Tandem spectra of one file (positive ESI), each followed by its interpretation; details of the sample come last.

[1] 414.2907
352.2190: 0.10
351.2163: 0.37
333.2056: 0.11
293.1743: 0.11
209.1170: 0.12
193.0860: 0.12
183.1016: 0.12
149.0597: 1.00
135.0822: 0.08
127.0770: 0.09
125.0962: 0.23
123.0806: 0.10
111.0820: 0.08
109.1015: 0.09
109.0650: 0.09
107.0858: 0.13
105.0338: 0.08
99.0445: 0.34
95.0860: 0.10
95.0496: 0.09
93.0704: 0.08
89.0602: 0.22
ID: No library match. No confident formula. Fragments with one fitting formula: 125.0962 C8H13O+, 123.0806 C8H11O+, 109.1015 C8H13+, 109.0650 C7H9O+, 107.0858 C8H11+, 99.0445 C5H7O2+, 95.0860 C7H11+, 95.0496 C6H7O+, 93.0704 C7H9+, 89.0602 C4H9O2+. Commonly read as 89.0602 (polyethylene glycol unit), though other structures fit. RT = 220 s

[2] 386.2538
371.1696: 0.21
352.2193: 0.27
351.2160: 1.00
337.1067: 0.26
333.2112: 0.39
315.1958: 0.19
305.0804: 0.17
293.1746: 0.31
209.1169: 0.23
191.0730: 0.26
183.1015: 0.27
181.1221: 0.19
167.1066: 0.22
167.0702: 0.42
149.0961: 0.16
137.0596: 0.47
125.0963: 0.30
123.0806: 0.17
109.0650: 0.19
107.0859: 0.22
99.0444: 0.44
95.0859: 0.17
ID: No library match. Ranked ion formulas (unconfirmed): C20H36NO6+, score 0.47. Losses from the precursor: H2O + NH3 to 351.2160. Fragments with one fitting formula: 149.0961 C10H13O+, 125.0963 C8H13O+, 123.0806 C8H11O+, 109.0650 C7H9O+, 107.0859 C8H11+, 99.0444 C5H7O2+, 95.0859 C7H11+. RT = 221 s

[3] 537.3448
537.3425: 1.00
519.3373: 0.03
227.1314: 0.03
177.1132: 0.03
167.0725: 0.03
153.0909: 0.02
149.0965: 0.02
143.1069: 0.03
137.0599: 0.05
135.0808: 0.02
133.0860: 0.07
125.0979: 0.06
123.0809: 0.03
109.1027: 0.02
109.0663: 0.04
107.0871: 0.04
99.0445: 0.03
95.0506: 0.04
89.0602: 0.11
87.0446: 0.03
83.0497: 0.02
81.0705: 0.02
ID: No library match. No confident formula. Fragments with one fitting formula: 149.0965 C10H13O+, 143.1069 C8H15O2+, 135.0808 C9H11O+, 133.0860 C6H13O3+, 123.0809 C8H11O+, 99.0445 C5H7O2+, 89.0602 C4H9O2+, 87.0446 C4H7O2+, 83.0497 C5H7O+, 81.0705 C6H9+. Commonly read as 133.0860 (polyethylene glycol unit), 89.0602 (polyethylene glycol unit), though other structures fit. RT = 222 s

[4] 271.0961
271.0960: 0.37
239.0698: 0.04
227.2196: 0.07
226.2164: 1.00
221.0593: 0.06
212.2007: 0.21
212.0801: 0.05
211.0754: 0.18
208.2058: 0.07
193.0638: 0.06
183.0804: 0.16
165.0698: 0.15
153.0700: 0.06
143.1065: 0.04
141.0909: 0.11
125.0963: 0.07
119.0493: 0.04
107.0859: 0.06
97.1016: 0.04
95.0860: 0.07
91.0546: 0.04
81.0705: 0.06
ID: Best ion formula, uncertain: C16H15O4+. Some main peaks are unassigned, so the spectrum may be mixed. RT = 223 s

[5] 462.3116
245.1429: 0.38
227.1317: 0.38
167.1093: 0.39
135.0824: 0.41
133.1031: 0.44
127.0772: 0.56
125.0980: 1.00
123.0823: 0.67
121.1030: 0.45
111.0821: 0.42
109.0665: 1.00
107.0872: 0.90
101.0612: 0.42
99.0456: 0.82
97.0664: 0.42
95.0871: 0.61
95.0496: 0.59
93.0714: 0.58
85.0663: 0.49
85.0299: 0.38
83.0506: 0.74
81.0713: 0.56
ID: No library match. No confident formula. Fragments with one fitting formula: 95.0496 C6H7O+. RT = 223 s

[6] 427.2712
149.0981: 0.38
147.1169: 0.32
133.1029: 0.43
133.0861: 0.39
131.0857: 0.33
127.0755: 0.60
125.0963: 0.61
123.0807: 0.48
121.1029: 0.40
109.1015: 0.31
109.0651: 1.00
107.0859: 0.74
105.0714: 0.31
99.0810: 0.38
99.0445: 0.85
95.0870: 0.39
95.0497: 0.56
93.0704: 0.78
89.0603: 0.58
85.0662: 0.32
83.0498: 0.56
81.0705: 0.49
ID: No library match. No confident formula. Fragments with one fitting formula: 147.1169 C11H15+, 133.0861 C6H13O3+, 131.0857 C10H11+, 127.0755 C7H11O2+, 125.0963 C8H13O+, 123.0807 C8H11O+, 109.1015 C8H13+, 109.0651 C7H9O+, 107.0859 C8H11+, 99.0810 C6H11O+, 99.0445 C5H7O2+, 95.0497 C6H7O+, 93.0704 C7H9+, 89.0603 C4H9O2+, 83.0498 C5H7O+, 81.0705 C6H9+. Commonly read as 133.0861 (polyethylene glycol unit), 89.0603 (polyethylene glycol unit), though other structures fit. RT = 223 s

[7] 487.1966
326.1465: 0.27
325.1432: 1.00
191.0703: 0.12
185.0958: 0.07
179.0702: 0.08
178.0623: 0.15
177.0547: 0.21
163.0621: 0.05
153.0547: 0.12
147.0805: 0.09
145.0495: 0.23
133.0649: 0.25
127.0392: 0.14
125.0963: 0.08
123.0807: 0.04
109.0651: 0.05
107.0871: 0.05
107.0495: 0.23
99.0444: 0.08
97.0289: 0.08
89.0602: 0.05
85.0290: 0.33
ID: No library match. No confident formula. Losses from the precursor: C6H10O5 to 325.1432. Fragments with one fitting formula: 153.0547 C8H9O3+, 127.0392 C6H7O3+, 125.0963 C8H13O+, 107.0495 C7H7O+, 99.0444 C5H7O2+, 97.0289 C5H5O2+, 89.0602 C4H9O2+, 85.0290 C4H5O2+. RT = 223 s

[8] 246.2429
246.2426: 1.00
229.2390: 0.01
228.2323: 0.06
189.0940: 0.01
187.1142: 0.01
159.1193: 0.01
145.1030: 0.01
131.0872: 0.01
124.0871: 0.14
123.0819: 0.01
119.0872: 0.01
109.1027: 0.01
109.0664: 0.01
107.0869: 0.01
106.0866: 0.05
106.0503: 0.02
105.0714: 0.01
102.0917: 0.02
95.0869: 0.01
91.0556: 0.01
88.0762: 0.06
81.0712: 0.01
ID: Ion formula C14H32NO2+; adduct and structure open. Confidence 0.97. RT = 224 s.
Peaks: 228.2323 C14H30NO+; 246.2426 C14H32NO2+ (precursor)

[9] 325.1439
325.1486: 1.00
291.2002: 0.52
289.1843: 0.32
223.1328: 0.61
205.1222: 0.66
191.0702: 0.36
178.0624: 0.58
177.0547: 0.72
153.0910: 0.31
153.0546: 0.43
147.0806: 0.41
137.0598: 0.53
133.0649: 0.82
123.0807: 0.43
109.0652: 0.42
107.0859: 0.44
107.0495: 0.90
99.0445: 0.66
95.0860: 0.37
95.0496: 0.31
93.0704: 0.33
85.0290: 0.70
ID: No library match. Ranked ion formulas (unconfirmed): C20H21O4+, score 0.78. Under C20H21O4+: fragments: 205.1222 C13H17O2+, 191.0702 C11H11O3+, 177.0547 C10H9O3+, 153.0910 C9H13O2+, 153.0546 C8H9O3+, 147.0806 C10H11O+, 137.0598 C8H9O2+, 133.0649 C9H9O+, 123.0807 C8H11O+, 109.0652 C7H9O+, 107.0859 C8H11+, 107.0495 C7H7O+, 99.0445 C5H7O2+, 95.0860 C7H11+, 95.0496 C6H7O+, 93.0704 C7H9+, 85.0290 C4H5O2+. RT = 224 s

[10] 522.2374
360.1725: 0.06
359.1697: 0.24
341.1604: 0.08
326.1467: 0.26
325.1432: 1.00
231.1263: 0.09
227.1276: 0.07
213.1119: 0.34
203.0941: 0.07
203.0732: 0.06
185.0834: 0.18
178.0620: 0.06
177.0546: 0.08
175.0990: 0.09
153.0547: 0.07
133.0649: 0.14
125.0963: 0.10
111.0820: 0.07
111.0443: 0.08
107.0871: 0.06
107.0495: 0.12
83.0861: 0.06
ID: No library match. No confident formula. Fragments with one fitting formula: 153.0547 C8H9O3+, 125.0963 C8H13O+, 111.0443 C6H7O2+, 107.0495 C7H7O+, 83.0861 C6H11+. RT = 224 s

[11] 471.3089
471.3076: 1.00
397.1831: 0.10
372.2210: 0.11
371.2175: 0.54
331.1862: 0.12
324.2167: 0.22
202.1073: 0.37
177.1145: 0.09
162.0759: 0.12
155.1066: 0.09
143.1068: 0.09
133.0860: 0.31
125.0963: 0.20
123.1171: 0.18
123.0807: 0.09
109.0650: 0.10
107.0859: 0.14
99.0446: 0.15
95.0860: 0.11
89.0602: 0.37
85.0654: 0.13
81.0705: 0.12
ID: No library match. No confident formula. Fragments with one fitting formula: 143.1068 C8H15O2+, 133.0860 C6H13O3+, 125.0963 C8H13O+, 123.1171 C9H15+, 123.0807 C8H11O+, 109.0650 C7H9O+, 107.0859 C8H11+, 99.0446 C5H7O2+, 95.0860 C7H11+, 89.0602 C4H9O2+, 85.0654 C5H9O+, 81.0705 C6H9+. Commonly read as 133.0860 (polyethylene glycol unit), 89.0602 (polyethylene glycol unit), though other structures fit. RT = 224 s

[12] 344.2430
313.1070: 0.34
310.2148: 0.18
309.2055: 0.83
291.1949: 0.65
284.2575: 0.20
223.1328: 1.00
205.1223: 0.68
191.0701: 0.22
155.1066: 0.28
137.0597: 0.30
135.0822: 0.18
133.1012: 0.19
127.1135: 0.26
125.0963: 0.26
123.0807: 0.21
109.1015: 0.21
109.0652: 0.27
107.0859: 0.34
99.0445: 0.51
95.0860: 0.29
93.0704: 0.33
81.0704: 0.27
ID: Ion formula C18H34NO5+; adduct and structure open. Confidence 0.96. RT = 225 s.
Peaks: 81.0704 C6H9+; 93.0704 C7H9+; 95.0860 C7H11+; 99.0445 C5H7O2+; 107.0859 C8H11+; 109.0652 C7H9O+; 109.1015 C8H13+; 123.0807 C8H11O+; 125.0963 C8H13O+; 133.1012 C10H13+; 137.0597 C8H9O2+; 155.1066 C9H15O2+; 291.1949 C18H27O3+; 309.2055 C18H29O4+; 310.2148 C18H30O4+•

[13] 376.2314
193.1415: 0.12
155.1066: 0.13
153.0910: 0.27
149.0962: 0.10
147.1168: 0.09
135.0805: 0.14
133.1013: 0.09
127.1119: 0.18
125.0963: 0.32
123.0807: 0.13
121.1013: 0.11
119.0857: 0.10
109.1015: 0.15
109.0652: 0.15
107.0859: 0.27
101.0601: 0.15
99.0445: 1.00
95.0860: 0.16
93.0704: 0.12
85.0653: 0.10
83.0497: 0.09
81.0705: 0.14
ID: Ion C18H34NO7+, likely [M+NH4]+ of C18H30O7; structure open. This scan alone may not settle the call. Confidence 0.77. RT = 225 s.
Peaks: 81.0705 C6H9+; 83.0497 C5H7O+; 85.0653 C5H9O+; 93.0704 C7H9+; 95.0860 C7H11+; 99.0445 C5H7O2+; 101.0601 C5H9O2+; 107.0859 C8H11+; 109.0652 C7H9O+; 109.1015 C8H13+; 119.0857 C9H11+; 121.1013 C9H13+; 123.0807 C8H11O+; 125.0963 C8H13O+; 127.1119 C8H15O+; 133.1013 C10H13+; 135.0805 C9H11O+; 147.1168 C11H15+; 149.0962 C10H13O+; 153.0910 C9H13O2+; 155.1066 C9H15O2+

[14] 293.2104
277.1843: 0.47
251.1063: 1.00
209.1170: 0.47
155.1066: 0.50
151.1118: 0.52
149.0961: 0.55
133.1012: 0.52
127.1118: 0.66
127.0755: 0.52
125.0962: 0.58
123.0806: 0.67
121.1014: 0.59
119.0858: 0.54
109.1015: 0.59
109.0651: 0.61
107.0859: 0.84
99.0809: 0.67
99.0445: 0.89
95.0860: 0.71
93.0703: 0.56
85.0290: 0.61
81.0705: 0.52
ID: Ion formula C18H29O3+; adduct and structure open. Confidence 1.00. RT = 225 s.
Peaks: 81.0705 C6H9+; 85.0290 C4H5O2+; 93.0703 C7H9+; 95.0860 C7H11+; 99.0445 C5H7O2+; 99.0809 C6H11O+; 107.0859 C8H11+; 109.0651 C7H9O+; 109.1015 C8H13+; 119.0858 C9H11+; 121.1014 C9H13+; 123.0806 C8H11O+; 125.0962 C8H13O+; 127.0755 C7H11O2+; 127.1118 C8H15O+; 133.1012 C10H13+; 149.0961 C10H13O+; 151.1118 C10H15O+; 155.1066 C9H15O2+; 209.1170 C12H17O3+

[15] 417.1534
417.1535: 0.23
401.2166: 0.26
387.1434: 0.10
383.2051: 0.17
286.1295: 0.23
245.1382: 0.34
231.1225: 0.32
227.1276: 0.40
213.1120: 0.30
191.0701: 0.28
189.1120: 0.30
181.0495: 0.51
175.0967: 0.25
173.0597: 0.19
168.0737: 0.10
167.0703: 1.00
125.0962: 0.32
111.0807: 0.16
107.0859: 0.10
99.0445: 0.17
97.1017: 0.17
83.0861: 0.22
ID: Best ion formula, uncertain: C22H25O8+. Confidence 0.56. RT = 226 s.
Peaks: 83.0861 C6H11+; 97.1017 C7H13+; 99.0445 C5H7O2+; 107.0859 C8H11+; 111.0807 C7H11O+; 125.0962 C8H13O+; 167.0703 C9H11O3+; 173.0597 C11H9O2+; 175.0967 C8H15O4+; 181.0495 C9H9O4+; 189.1120 C9H17O4+; 191.0701 C11H11O3+; 213.1120 C11H17O4+; 227.1276 C12H19O4+; 231.1225 C11H19O5+; 387.1434 C21H23O7+; 417.1535 C22H25O8+ (precursor)

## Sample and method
Source given for the study: environmental samples
Instrument: Q-Exactive
Preparation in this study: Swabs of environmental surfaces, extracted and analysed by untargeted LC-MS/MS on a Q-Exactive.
Material: environmental swab
Setting: human habitat
Title: MS Human Habitat Group 2
Tags: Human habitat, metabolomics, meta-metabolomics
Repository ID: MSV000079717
